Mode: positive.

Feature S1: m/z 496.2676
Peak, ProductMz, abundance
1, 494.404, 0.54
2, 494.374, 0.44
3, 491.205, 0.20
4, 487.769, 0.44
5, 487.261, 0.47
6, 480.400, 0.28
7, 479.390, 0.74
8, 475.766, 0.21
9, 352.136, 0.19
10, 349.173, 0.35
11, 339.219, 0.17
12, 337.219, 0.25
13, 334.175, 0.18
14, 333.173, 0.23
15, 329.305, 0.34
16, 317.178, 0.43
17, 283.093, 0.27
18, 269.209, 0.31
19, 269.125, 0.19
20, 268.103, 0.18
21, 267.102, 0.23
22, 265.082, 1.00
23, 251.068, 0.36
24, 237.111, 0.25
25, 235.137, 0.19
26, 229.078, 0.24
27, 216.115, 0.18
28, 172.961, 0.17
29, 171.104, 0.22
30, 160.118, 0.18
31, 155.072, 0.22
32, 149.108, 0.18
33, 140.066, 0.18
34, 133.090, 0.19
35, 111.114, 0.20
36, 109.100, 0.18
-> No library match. Formula: undetermined. By mass alone: 149.108 C9H13N2+, 109.100 C8H13+. Observed at 9.4 min.

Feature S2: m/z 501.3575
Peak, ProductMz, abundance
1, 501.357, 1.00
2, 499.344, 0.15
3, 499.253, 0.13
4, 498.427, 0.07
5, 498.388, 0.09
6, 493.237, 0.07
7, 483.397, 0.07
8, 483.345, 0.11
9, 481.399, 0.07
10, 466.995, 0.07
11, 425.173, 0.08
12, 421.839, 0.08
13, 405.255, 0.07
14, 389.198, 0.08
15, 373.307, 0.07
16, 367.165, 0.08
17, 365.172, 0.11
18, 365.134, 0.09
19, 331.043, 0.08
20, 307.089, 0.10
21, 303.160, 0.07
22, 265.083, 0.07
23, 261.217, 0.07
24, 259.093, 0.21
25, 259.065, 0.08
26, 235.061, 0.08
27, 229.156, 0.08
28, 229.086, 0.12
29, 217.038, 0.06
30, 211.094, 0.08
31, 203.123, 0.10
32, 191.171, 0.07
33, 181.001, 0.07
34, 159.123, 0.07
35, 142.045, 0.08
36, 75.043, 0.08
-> Ion formula probably C31H49O5+. This scan alone may not settle the call. Observed at 9.5 min.

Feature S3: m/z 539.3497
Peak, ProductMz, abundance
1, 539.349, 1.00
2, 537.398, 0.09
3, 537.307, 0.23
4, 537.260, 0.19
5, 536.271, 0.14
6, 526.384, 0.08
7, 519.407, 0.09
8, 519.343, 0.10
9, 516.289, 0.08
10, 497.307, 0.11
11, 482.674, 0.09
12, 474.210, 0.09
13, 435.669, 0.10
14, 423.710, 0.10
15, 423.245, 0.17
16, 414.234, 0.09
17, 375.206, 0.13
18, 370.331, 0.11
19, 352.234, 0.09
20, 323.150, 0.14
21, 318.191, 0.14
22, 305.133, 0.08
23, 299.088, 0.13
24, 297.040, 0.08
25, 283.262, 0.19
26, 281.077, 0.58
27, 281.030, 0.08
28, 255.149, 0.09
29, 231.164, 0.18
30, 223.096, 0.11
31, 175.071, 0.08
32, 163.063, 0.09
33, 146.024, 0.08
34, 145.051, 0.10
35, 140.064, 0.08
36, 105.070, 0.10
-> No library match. Formula: undetermined. Precursor loses HF to 519.343. By mass alone: 105.070 C8H9+. Observed at 9.5 min.

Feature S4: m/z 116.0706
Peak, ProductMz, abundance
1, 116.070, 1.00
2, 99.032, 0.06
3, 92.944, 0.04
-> Ion formula probably C5H10NO2+. This scan alone may not settle the call. Observed at 9.6 min.

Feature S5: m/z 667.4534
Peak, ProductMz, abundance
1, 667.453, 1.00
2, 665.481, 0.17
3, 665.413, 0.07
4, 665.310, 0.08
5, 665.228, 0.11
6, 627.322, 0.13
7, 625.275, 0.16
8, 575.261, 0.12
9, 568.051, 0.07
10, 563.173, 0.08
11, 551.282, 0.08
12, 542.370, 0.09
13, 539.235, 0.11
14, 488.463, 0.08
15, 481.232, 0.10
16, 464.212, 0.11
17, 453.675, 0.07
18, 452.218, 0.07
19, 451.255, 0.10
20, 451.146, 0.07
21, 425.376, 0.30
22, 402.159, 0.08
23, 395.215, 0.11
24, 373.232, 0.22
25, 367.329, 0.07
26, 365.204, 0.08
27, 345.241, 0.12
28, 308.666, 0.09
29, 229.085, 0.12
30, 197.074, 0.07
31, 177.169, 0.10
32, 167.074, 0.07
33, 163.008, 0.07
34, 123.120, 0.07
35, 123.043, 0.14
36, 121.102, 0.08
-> Ion formula probably C39H64NaO7+. This scan alone may not settle the call. Observed at 10.1 min.

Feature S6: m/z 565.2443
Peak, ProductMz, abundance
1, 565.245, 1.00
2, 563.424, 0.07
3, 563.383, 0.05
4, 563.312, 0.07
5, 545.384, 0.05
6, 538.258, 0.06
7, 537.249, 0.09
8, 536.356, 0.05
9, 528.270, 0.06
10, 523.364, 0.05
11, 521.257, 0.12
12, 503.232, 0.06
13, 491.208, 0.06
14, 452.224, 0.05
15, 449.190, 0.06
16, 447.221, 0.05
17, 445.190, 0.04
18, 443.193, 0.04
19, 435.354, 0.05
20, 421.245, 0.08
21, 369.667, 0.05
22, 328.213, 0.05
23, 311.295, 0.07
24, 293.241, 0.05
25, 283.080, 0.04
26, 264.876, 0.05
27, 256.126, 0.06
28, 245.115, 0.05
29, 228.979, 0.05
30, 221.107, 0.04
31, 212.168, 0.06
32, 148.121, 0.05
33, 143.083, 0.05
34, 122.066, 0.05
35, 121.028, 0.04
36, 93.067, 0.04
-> Ion formula probably C33H33N4O5+. Observed at 10.2 min.

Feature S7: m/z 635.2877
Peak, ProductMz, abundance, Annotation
1, 635.288, 1.00, C37H39N4O6+ precursor
2, 608.296, 0.03, 
3, 607.289, 0.10, C36H39N4O5+ loss of CO
4, 590.245, 0.02, 
5, 577.272, 0.02, 
6, 576.269, 0.15, 
7, 575.266, 0.24, C35H35N4O4+ loss of C2H4O2
8, 562.259, 0.02, C36H36NO5+ loss of CH3N3O
9, 549.296, 0.02, 
10, 548.268, 0.04, C35H36N2O4+•
11, 547.275, 0.06, 
12, 547.217, 0.02, 
13, 520.243, 0.02, C29H34N3O6+
14, 519.224, 0.03, C28H31N4O6+
15, 501.230, 0.03, C32H29N4O2+
16, 488.216, 0.02, C28H30N3O5+
17, 476.215, 0.02, 
18, 475.211, 0.05, 
19, 474.205, 0.05, 
20, 462.209, 0.02, 
21, 460.188, 0.02, 
22, 459.220, 0.02, 
23, 448.217, 0.03, C35H28+•
24, 447.215, 0.05, C28H31O5+
25, 446.203, 0.04, C35H26+•
26, 445.200, 0.04, 
27, 433.196, 0.02, C34H25+
28, 432.196, 0.03, C30H26NO2+
29, 431.188, 0.04, 
30, 430.179, 0.02, C30H24NO2+
31, 419.222, 0.04, 
32, 418.175, 0.02, C24H24N3O4+
33, 417.206, 0.03, 
34, 405.202, 0.02, C21H29N2O6+
35, 403.191, 0.02, 
36, 402.183, 0.02, 
-> Ion C37H39N4O6+, likely [M+H]+ of C37H38N4O6; structure open. This scan alone may not settle the call. Observed at 10.3 min.

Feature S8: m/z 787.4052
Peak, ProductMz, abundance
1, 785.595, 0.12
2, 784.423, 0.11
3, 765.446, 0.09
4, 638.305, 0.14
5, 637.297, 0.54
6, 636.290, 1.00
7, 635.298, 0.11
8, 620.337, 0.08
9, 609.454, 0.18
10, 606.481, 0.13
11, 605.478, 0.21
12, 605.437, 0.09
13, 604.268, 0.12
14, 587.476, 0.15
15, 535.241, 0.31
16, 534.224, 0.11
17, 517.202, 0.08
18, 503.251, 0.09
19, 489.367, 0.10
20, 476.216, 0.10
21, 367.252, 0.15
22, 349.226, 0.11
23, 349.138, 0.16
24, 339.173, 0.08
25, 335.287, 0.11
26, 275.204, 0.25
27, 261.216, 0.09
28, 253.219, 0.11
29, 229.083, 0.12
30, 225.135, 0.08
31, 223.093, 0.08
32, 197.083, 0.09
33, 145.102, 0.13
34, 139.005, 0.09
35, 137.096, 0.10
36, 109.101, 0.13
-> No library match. Formula: undetermined. By mass alone: 137.096 C9H13O+, 109.101 C8H13+. Observed at 10.6 min.

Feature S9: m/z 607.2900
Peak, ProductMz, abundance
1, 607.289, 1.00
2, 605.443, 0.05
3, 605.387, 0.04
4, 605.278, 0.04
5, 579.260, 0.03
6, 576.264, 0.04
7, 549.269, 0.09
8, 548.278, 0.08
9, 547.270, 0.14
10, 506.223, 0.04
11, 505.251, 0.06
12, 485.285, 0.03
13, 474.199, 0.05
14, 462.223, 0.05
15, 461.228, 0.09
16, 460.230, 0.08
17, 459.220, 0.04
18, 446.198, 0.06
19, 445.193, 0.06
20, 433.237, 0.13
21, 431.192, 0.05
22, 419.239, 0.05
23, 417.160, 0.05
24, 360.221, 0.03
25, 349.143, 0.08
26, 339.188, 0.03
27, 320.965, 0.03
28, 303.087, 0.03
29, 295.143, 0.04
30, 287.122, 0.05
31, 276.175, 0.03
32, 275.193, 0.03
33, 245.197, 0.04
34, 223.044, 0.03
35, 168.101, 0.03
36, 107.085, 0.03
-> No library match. Formula: undetermined. Precursor loses C2H4 to 579.260, C2H4O2 to 547.270. By mass alone: 107.085 C8H11+. Observed at 10.9 min.

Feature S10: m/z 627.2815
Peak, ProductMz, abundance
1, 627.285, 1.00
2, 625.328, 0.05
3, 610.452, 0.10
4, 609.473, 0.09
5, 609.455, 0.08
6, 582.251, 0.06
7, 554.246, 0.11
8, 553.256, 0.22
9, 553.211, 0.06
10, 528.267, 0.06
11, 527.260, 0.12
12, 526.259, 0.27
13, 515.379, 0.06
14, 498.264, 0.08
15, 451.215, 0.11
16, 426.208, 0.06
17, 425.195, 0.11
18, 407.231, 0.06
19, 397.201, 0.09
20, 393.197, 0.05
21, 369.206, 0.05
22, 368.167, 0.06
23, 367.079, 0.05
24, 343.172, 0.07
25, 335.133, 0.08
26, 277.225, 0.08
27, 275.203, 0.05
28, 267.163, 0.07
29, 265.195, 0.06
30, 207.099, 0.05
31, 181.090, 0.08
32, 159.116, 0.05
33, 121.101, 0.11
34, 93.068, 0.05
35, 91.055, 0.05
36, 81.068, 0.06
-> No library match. Formula: undetermined. By mass alone: 121.101 C9H13+, 91.055 C7H7+. Observed at 11.0 min.

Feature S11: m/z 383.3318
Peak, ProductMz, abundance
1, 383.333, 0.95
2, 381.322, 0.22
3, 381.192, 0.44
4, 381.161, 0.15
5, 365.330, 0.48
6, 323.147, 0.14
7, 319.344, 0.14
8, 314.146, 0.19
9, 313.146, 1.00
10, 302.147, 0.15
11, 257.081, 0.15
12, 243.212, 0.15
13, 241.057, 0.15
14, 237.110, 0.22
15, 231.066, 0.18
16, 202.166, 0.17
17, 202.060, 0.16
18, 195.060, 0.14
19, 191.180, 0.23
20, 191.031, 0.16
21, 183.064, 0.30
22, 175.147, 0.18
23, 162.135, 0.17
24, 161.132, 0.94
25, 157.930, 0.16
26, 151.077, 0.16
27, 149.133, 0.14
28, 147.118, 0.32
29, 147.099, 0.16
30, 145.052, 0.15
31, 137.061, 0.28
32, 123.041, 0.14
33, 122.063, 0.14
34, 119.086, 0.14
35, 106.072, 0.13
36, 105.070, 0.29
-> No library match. Formula: undetermined. By mass alone: 161.132 C12H17+, 119.086 C9H11+, 105.070 C8H9+. Observed at 11.0 min.

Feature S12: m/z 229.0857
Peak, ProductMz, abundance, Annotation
1, 229.086, 1.00, C14H13O3+ precursor
2, 215.064, 0.02, 
3, 214.061, 0.11, 
4, 213.055, 0.10, C13H9O3+ loss of CH4
5, 211.075, 0.03, C14H11O2+ loss of H2O
6, 202.059, 0.01, 
7, 201.091, 0.02, C13H13O2+ loss of CO
8, 201.051, 0.02, 
9, 199.077, 0.01, 
10, 199.037, 0.01, 
11, 189.054, 0.02, C11H9O3+ loss of C3H4
12, 188.042, 0.01, 
13, 187.076, 0.01, C12H11O2+ loss of C2H2O
14, 187.038, 0.05, 
15, 186.069, 0.02, 
16, 185.093, 0.01, 
17, 185.061, 0.05, C12H9O2+ loss of C2H4O
18, 183.081, 0.02, C13H11O+ loss of CH2O2
19, 175.040, 0.10, C10H7O3+ loss of C4H6
20, 173.098, 0.01, 
21, 173.063, 0.02, 
22, 171.044, 0.01, C11H7O2+ loss of C3H6O
23, 170.074, 0.02, 
24, 169.064, 0.01, C12H9O+ loss of C2H4O2
25, 167.084, 0.01, 
26, 165.068, 0.01, 
27, 159.043, 0.03, 
28, 158.073, 0.01, C11H10O+•
29, 155.085, 0.03, C12H11+ loss of C2H2O3
30, 147.043, 0.02, C9H7O2+ loss of C5H6O
31, 131.084, 0.01, 
32, 131.050, 0.02, C9H7O+ loss of C5H6O2
33, 130.076, 0.01, 
34, 129.070, 0.01, C10H9+
35, 128.061, 0.01, 
36, 118.072, 0.01, 
-> Ion C14H13O3+, likely [M+H]+ of C14H12O3; structure open. Observed at 11.0 min.
Structure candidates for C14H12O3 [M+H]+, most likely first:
- 0.19 Seselin, CC1(C)C=Cc2c(ccc3ccc(=O)oc23)O1
- 0.11 Xanthyletin, CC1(C)C=Cc2cc3ccc(=O)oc3cc2O1
- 0.70 other

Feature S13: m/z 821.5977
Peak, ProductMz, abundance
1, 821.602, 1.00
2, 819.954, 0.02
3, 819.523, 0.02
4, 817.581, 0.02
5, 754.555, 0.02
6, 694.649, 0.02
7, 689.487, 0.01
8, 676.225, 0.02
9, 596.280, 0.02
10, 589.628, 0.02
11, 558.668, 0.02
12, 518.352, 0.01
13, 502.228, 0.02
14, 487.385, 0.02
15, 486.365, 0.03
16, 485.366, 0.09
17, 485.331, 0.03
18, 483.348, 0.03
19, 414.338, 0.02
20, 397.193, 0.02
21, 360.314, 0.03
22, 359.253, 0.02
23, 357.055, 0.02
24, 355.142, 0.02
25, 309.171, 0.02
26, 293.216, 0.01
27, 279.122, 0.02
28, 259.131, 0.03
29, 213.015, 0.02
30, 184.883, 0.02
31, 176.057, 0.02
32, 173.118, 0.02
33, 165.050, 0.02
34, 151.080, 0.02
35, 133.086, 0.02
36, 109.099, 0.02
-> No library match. Formula: undetermined. By mass alone: 173.118 C9H17O3+, 133.086 C6H13O3+. Observed at 11.2 min.

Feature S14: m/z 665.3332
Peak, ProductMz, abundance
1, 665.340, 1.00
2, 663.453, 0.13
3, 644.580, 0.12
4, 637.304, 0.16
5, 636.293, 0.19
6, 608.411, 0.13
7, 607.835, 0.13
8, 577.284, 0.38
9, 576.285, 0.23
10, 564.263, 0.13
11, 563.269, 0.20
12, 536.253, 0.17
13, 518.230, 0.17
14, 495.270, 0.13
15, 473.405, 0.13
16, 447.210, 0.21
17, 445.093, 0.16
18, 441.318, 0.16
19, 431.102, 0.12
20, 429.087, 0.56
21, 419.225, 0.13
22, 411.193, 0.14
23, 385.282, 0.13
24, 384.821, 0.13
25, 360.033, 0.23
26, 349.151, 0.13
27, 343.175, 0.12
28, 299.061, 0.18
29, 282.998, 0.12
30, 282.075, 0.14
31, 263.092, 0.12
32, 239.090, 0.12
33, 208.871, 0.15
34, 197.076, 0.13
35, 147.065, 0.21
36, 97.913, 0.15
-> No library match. Formula: undetermined. Precursor loses C2H4 to 637.304. Observed at 11.8 min.

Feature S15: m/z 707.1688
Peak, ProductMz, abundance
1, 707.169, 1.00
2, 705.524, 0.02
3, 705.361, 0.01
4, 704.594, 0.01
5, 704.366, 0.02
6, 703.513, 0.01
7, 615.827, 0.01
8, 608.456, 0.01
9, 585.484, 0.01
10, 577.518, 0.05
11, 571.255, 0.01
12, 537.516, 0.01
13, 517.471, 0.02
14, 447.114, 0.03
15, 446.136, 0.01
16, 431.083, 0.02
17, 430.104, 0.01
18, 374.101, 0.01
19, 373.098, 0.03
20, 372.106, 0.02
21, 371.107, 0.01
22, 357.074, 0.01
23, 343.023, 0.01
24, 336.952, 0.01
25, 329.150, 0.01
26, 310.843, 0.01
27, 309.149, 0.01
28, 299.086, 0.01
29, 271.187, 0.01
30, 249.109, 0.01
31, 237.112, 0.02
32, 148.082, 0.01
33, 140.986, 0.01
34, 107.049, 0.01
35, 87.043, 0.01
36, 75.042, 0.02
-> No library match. Formula: undetermined. By mass alone: 107.049 C7H7O+, 87.043 C4H7O2+. Observed at 11.8 min.

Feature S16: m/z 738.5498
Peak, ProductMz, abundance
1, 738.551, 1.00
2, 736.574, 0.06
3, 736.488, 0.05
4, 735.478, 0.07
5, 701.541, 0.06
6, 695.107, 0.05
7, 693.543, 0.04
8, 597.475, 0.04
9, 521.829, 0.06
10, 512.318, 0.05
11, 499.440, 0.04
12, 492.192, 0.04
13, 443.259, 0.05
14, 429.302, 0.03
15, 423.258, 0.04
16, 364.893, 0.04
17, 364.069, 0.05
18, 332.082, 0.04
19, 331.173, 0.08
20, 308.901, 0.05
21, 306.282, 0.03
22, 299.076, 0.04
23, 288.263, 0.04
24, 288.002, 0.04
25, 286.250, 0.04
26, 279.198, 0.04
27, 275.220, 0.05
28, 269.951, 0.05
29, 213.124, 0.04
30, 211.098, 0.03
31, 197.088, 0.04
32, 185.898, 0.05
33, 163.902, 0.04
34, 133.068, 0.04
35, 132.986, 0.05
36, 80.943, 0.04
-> Ion formula probably C40H77NNaO9+. Another ion of the same compound would help confirm this. Observed at 11.8 min.

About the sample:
Organism or sample type: Citrus sinensis
Instrument: maXis 4G
Preparation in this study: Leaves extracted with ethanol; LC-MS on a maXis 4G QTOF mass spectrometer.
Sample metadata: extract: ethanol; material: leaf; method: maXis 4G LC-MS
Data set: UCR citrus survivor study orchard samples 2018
Keywords: citrus, greening, HLB, leaf, orchard, florida
